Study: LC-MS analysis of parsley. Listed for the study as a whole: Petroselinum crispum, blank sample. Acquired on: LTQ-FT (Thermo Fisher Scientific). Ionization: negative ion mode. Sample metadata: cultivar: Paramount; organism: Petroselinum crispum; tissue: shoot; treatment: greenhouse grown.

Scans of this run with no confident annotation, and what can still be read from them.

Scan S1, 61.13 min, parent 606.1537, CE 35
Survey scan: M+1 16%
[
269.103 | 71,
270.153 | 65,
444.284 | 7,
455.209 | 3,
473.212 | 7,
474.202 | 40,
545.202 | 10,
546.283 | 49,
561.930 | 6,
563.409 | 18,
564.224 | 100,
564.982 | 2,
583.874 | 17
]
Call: Tentative composition C28H29O15-. The selected precursor is its M+1 isotope peak.

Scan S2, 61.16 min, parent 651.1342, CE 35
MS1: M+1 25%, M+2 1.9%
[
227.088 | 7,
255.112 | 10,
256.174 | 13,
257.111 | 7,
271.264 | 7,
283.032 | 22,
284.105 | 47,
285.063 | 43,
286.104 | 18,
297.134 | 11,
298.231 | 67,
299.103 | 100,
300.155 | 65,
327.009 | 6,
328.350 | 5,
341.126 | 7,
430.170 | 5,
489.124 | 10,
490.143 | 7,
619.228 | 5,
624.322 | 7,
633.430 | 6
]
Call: Ranked ion formulas (unconfirmed): C19H33N4O17P2- (score 0.11, explains 91%). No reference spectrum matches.

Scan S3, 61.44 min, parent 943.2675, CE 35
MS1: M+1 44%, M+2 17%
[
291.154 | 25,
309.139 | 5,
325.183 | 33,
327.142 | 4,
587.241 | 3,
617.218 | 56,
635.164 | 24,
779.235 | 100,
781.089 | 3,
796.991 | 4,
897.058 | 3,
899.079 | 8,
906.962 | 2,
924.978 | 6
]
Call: Tentative composition C48H47O20-. A better scan would help confirm this. Confidence 0.73.
Annotated peaks: 779.235 = C43H39O14- (C5H8O6 lost) | 635.164 = C29H31O16- | 617.218 = C38H33O8-

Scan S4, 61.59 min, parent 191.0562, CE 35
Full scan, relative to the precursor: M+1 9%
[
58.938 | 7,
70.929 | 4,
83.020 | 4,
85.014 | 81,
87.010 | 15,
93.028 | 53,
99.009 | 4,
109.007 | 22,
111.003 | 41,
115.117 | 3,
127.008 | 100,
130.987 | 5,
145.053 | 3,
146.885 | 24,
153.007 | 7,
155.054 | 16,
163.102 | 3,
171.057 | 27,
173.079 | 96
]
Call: Tentative composition C7H11O6-. Some main peaks are unassigned, so the spectrum may be mixed.

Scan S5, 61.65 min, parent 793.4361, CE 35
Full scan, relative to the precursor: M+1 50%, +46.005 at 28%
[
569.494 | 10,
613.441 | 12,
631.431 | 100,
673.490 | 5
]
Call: Tentative composition C42H65O14-. A better scan would help confirm this.

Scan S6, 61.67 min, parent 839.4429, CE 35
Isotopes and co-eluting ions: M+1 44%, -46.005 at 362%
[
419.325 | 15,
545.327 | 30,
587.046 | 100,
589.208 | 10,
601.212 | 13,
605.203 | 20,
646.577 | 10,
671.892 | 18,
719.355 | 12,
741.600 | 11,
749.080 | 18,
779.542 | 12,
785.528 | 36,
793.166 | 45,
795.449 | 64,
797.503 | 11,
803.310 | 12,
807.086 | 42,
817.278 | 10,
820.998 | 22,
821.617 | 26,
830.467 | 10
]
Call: Tentative composition C43H67O16-. Some main peaks are unassigned, so the spectrum may be mixed.

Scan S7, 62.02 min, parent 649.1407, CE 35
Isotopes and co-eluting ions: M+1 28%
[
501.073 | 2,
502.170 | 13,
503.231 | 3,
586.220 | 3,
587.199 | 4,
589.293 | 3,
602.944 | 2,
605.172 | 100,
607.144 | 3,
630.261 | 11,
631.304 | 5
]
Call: Ranked ion formulas (unconfirmed): C37H24F3N2O4S- (score 0.18, explains 48%). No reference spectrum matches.

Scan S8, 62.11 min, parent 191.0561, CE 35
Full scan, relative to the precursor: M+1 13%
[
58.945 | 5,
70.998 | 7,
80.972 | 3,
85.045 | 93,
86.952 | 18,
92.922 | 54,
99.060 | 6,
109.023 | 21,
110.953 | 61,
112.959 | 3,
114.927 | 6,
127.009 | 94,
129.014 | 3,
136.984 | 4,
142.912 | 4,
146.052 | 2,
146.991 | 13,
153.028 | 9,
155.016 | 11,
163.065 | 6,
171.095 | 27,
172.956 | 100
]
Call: Tentative composition C7H11O6-. Some main peaks are unassigned, so the spectrum may be mixed.

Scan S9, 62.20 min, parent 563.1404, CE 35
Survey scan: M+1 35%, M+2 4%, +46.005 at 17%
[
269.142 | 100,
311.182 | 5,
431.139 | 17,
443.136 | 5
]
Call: Tentative composition C26H27O14-. A better scan would help confirm this.

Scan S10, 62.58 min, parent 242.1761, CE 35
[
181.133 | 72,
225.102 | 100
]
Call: Tentative composition C13H24NO3-. Some main peaks are unassigned, so the spectrum may be mixed.

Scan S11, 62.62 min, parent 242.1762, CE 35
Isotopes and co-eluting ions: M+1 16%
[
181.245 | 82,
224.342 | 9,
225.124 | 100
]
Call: Tentative composition C13H24NO3-. A better scan would help confirm this. Some main peaks are unassigned, so the spectrum may be mixed.

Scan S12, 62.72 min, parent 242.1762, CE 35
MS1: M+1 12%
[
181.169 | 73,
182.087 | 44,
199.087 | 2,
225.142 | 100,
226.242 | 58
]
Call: Tentative composition C13H24NO3-. Some main peaks are unassigned, so the spectrum may be mixed.

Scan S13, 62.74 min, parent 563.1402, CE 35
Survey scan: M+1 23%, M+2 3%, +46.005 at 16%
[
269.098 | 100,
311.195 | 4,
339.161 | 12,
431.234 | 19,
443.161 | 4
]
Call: [M-H]- of C26H28O14; a weak lead is Apiin, O=c1cc(-c2ccc(O)cc2)oc2cc(OC3OC(CO)C(O)C(O)C3OC3OCC(O)(CO)C3O)cc(O)c12 or something close to it. A better scan would help confirm this. Confidence 0.58.
Annotated peaks: 339.161 = C21H23O4- | 269.098 = C20H13O-
Candidates for C26H28O14 [M-H]-, with the chance of each: 0.21 Apiin, O=c1cc(-c2ccc(O)cc2)oc2cc(OC3OC(CO)C(O)C(O)C3OC3OCC(O)(CO)C3O)cc(O)c12 | 0.03 lucidin 3-O-beta-primveroside, O=C1c2ccccc2C(=O)c2c1cc(OC1OC(COC3OCC(O)C(O)C3O)C(O)C(O)C1O)c(CO)c2O | 0.76 other

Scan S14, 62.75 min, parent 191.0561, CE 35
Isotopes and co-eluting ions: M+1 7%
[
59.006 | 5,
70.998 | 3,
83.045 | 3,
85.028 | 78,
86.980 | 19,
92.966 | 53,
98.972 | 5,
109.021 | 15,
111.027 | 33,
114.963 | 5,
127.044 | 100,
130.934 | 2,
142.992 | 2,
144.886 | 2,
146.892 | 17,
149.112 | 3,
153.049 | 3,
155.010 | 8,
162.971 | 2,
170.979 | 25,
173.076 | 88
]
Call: Tentative composition C7H11O6-. Some main peaks are unassigned, so the spectrum may be mixed.

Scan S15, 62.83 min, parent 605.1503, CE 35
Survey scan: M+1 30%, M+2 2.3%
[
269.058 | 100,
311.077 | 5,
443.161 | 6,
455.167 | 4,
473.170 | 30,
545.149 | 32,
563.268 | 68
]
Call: Tentative composition C28H29O15-. A better scan would help confirm this. Some main peaks are unassigned, so the spectrum may be mixed.

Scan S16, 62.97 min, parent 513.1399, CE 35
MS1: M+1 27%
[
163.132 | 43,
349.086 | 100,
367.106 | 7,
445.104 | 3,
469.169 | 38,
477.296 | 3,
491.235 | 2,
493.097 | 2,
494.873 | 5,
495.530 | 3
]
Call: Ranked ion formulas (unconfirmed): C28H22FN4O3S- (score 0.32, explains 68%). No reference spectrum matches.

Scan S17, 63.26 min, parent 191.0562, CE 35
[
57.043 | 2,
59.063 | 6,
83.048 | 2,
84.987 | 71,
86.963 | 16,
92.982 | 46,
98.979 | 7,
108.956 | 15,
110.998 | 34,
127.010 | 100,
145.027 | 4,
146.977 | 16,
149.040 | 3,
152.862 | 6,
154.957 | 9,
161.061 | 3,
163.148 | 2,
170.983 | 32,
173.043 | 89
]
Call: Tentative composition C7H11O6-. Some main peaks are unassigned, so the spectrum may be mixed.

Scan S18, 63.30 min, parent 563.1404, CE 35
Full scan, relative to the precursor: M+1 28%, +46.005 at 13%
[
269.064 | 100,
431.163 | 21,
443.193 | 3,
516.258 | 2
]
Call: Ion formula C26H27O14-; adduct and structure open. A better scan would help confirm this. Some main peaks are unassigned, so the spectrum may be mixed.

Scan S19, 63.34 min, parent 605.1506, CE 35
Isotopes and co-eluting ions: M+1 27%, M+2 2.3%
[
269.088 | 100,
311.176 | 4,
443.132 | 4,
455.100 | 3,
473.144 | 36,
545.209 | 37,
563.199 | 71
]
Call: Tentative composition C28H29O15-. Confidence 0.61.
Annotated peaks: 473.144 = C24H25O10- (C4H4O5 lost) | 269.088 = C9H17O9-

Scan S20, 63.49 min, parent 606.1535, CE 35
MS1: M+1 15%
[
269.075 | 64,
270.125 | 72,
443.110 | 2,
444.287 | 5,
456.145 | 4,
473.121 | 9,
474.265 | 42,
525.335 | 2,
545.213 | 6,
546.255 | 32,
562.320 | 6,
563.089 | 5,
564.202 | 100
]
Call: Tentative composition C28H29O15-. The selected precursor is its M+1 isotope peak.

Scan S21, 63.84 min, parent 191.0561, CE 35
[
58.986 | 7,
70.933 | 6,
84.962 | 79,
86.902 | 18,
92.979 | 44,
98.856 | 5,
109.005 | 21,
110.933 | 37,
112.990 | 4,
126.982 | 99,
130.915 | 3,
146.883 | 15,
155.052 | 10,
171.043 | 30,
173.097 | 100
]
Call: Tentative composition C7H11O6-. A better scan would help confirm this. Some main peaks are unassigned, so the spectrum may be mixed. The spectrum may be mixed.

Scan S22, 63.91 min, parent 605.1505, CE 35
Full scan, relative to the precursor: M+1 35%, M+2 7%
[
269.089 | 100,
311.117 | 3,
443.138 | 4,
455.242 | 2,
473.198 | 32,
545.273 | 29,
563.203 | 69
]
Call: Tentative composition C28H29O15-. A better scan would help confirm this. Some main peaks are unassigned, so the spectrum may be mixed.
